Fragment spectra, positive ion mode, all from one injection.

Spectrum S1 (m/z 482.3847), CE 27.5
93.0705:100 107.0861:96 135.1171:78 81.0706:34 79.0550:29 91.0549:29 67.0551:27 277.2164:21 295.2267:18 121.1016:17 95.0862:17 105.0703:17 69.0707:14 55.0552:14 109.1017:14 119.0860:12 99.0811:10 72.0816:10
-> Formula candidates: C28H52NO5+ 0.82. If C28H52NO5+: main product ions: 295.2267 C18H31O3+, 277.2164 C18H29O2+, 135.1171 C10H15+, 121.1016 C9H13+, 119.0860 C9H11+, 109.1017 C8H13+, 107.0861 C8H11+, 105.0703 C8H9+, 99.0811 C6H11O+, 95.0862 C7H11+, 93.0705 C7H9+, 91.0549 C7H7+, 81.0706 C6H9+, 79.0550 C6H7+, 72.0816 C4H10N+, 69.0707 C5H9+, 67.0551 C5H7+, 55.0552 C4H7+. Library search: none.

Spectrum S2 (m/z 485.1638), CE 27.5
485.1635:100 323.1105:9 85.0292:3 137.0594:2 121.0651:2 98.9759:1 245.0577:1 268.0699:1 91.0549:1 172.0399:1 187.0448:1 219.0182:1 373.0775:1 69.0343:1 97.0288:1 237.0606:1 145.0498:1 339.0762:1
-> Best ion formula, uncertain: C20H30NaO12+. (p = 0.79).
Annotated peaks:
- 69.0343 C4H5O+
- 85.0292 C4H5O2+
- 91.0549 C7H7+
- 97.0288 C5H5O2+
- 121.0651 C8H9O+
- 137.0594 C8H9O2+
- 145.0498 C6H9O4+
- 187.0448 C4H11O8+
- 237.0606 C8H13O8+
- 323.1105 C14H20NaO7+
- 373.0775 C15H17O11+
- 485.1635 C20H30NaO12+ precursor

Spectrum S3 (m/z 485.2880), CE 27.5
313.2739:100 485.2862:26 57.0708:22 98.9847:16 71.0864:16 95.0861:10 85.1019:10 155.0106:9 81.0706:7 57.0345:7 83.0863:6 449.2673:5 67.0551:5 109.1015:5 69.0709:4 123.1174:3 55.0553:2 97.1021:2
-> A weak lead: LPG 16:0, C22H45O9P, [M+H]+. (p = 0.67).
Annotated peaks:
- 57.0345 C3H5O+
- 57.0708 C4H9+
- 67.0551 C5H7+
- 69.0709 C5H9+
- 71.0864 C5H11+
- 81.0706 C6H9+
- 83.0863 C6H11+
- 85.1019 C6H13+
- 95.0861 C7H11+
- 98.9847 H4O4P+
- 109.1015 C8H13+
- 155.0106 C3H8O5P+
- 313.2739 C19H37O3+
- 449.2673 C22H42O7P+ loss of 2 H2O
- 485.2862 C22H46O9P+ precursor

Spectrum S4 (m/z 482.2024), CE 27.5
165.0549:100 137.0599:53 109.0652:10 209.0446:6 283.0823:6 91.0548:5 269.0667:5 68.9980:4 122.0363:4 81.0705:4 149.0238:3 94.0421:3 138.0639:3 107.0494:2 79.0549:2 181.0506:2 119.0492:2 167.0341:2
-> Formula candidates: C23H32NO10+ 0.89. If C23H32NO10+: assigned ions: 283.0823 C13H15O7+, 269.0667 C12H13O7+, 209.0446 C10H9O5+, 165.0549 C9H9O3+, 137.0599 C8H9O2+, 109.0652 C7H9O+, 91.0548 C7H7+, 68.9980 C3HO2+. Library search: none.

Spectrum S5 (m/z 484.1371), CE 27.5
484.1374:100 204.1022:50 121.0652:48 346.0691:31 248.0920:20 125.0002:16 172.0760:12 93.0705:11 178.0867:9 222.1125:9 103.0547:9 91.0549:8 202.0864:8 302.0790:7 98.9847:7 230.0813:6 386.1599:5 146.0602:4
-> Mass differences fit H3PO4 to 386.1599. Formula candidates: C21H27NO10P+ 0.70; C26H23NNaO7+ 0.25. Top candidate: [M+H]+ of C21H26NO10P. If C21H27NO10P+: fragments: 386.1599 C21H24NO6+, 346.0691 C13H17NO8P+, 302.0790 C12H17NO6P+, 248.0920 C13H14NO4+, 230.0813 C13H12NO3+, 222.1125 C12H16NO3+, 204.1022 C12H14NO2+, 202.0864 C12H12NO2+, 178.0867 C10H12NO2+, 172.0760 C11H10NO+, 146.0602 C9H8NO+, 125.0002 C2H6O4P+, 121.0652 C8H9O+, 103.0547 C8H7+, 98.9847 H4O4P+, 93.0705 C7H9+, 91.0549 C7H7+. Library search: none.

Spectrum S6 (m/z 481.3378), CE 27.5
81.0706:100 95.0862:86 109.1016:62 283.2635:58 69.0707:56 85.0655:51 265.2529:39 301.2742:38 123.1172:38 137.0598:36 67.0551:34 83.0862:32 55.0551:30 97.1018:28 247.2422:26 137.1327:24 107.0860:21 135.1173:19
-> C24H49O9+; most likely C24H48O9 as [M+H]+. No structure assigned. Class: Fatty Acyls. (p = 0.77).
Annotated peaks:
- 55.0551 C4H7+
- 67.0551 C5H7+
- 69.0707 C5H9+
- 81.0706 C6H9+
- 83.0862 C6H11+
- 85.0655 C5H9O+
- 95.0862 C7H11+
- 97.1018 C7H13+
- 107.0860 C8H11+
- 109.1016 C8H13+
- 123.1172 C9H15+
- 135.1173 C10H15+
- 137.0598 C8H9O2+
- 137.1327 C10H17+
- 247.2422 C18H31+
- 283.2635 C18H35O2+
- 301.2742 C18H37O3+

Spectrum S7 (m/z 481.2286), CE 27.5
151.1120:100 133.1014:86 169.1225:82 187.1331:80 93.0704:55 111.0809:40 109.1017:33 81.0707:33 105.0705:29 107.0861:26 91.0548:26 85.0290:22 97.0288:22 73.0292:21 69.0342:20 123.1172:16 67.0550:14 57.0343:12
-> C21H37O12+; most likely C21H36O12 as [M+H]+. No structure assigned. (p = 0.90).
Annotated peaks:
- 57.0343 C3H5O+
- 67.0550 C5H7+
- 69.0342 C4H5O+
- 73.0292 C3H5O2+
- 81.0707 C6H9+
- 85.0290 C4H5O2+
- 91.0548 C7H7+
- 93.0704 C7H9+
- 97.0288 C5H5O2+
- 105.0705 C8H9+
- 107.0861 C8H11+
- 109.1017 C8H13+
- 111.0809 C7H11O+
- 123.1172 C9H15+
- 133.1014 C10H13+
- 151.1120 C10H15O+
- 169.1225 C10H17O2+
- 187.1331 C10H19O3+

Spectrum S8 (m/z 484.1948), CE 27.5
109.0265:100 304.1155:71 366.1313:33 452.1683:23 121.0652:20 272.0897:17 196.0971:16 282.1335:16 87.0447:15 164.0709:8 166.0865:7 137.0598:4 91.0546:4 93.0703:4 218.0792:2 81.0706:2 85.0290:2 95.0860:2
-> Mass differences fit CH4O to 452.1683. Low-mass fragments fit 121.0652 C8H9O+, 87.0447 C4H7O2+. Formula candidates: C24H31NNaO8+ 0.11. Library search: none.

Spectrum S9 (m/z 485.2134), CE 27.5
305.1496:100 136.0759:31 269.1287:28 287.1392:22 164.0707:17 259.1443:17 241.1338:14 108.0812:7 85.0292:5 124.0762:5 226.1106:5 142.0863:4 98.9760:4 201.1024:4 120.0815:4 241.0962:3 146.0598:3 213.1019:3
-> C22H33N2O10+; most likely C22H32N2O10 as [M+H]+. No structure assigned. (p = 0.77).
Annotated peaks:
- 85.0292 C4H5O2+
- 108.0812 C7H10N+
- 124.0762 C7H10NO+
- 136.0759 C8H10NO+
- 142.0863 C7H12NO2+
- 164.0707 C9H10NO2+
- 241.1338 C15H17N2O+
- 259.1443 C15H19N2O2+
- 287.1392 C16H19N2O3+
- 305.1496 C16H21N2O4+

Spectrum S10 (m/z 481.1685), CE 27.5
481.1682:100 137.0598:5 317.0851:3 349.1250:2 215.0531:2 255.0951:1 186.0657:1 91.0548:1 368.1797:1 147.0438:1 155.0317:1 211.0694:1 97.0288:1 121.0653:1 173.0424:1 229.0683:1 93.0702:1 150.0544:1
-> Low-mass fragments fit 121.0653 C8H9O+, 97.0288 C5H5O2+, 93.0702 C7H9+, 91.0548 C7H7+. Often a marker: 91.0548 (benzyl or tropylium); isomers are possible. No formula scored well. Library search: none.

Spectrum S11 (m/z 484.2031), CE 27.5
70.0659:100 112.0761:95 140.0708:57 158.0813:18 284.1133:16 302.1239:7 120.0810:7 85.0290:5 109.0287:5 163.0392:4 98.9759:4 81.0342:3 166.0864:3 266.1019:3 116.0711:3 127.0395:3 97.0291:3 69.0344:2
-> Low-mass fragments fit 158.0813 C7H12NO3+, 140.0708 C7H10NO2+, 120.0810 C8H10N+, 112.0761 C6H10NO+. No formula scored well. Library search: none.

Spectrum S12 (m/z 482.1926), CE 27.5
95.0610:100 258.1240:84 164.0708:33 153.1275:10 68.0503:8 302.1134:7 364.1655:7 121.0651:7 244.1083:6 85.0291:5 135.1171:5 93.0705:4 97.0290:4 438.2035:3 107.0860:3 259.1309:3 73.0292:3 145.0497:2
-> Low-mass fragments fit 153.1275 C10H17O+, 121.0651 C8H9O+, 95.0610 C5H7N2+, 85.0291 C4H5O2+. Formula candidates: C25H28N3O7+ 0.42. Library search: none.

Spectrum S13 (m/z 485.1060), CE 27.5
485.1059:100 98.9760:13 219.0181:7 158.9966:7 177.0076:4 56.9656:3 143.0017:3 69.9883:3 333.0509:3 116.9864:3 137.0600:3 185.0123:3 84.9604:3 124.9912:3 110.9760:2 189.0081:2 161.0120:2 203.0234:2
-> No formula scored well. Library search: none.

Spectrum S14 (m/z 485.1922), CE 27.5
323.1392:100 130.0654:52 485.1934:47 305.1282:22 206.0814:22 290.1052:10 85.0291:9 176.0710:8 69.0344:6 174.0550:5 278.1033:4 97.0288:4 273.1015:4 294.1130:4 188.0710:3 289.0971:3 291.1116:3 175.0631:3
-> C25H29N2O8+; most likely C25H28N2O8 as [M+H]+. No structure assigned. (p = 0.80).
Chance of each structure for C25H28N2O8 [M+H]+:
- CC=C(CO)c1cc2n(c(=O)c1)CCc1c-2[nH]c2c(OC3OC(CO)C(O)C(O)C3O)cccc12, p=0.14
- O=C1C2=COC(OC3OC(CO)C(O)C(O)C3O)C3CN4CCc5c(n1c1ccccc51)C4CC23, p=0.09
- none of these, p=0.77
Annotated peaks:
- 69.0344 C4H5O+
- 85.0291 C4H5O2+
- 97.0288 C5H5O2+
- 130.0654 C9H8N+
- 174.0550 C10H8NO2+
- 176.0710 C10H10NO2+
- 206.0814 C11H12NO3+
- 278.1033 C14H16NO5+
- 290.1052 C18H14N2O2+•
- 305.1282 C19H17N2O2+
- 323.1392 C19H19N2O3+
- 485.1934 C25H29N2O8+ precursor

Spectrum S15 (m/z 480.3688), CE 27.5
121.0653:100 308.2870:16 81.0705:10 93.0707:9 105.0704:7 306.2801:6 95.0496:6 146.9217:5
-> Best ion formula, uncertain: C28H50NO5+. (p = 0.85).
Chance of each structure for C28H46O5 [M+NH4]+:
- 5-O-[(2-methoxyphenyl)methyl] 1-O-pentadecyl pentanedioate, CCCCCCCCCCCCCCCOC(=O)CCCC(=O)OCc1ccccc1OC, p=0.04
- O=C(O)CCCCCCCCCCCCCCCCCCC(=O)OCCc1ccc(O)cc1 (in silico), p=0.04
- 1-O-decyl 10-O-[(4-methoxyphenyl)methyl] decanedioate, CCCCCCCCCCOC(=O)CCCCCCCCC(=O)OCc1ccc(OC)cc1, p=0.03
- none of these, p=0.89
Annotated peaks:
- 81.0705 C6H9+
- 93.0707 C7H9+
- 95.0496 C6H7O+
- 105.0704 C8H9+
- 121.0653 C8H9O+
- 306.2801 C20H36NO+

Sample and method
Organism listed for the study: Osmanthus fragrans
Acquired on: Q Exactive
Study: Reference metabolome of Osmanthus fragrans, several tissues, redundant spectra removed
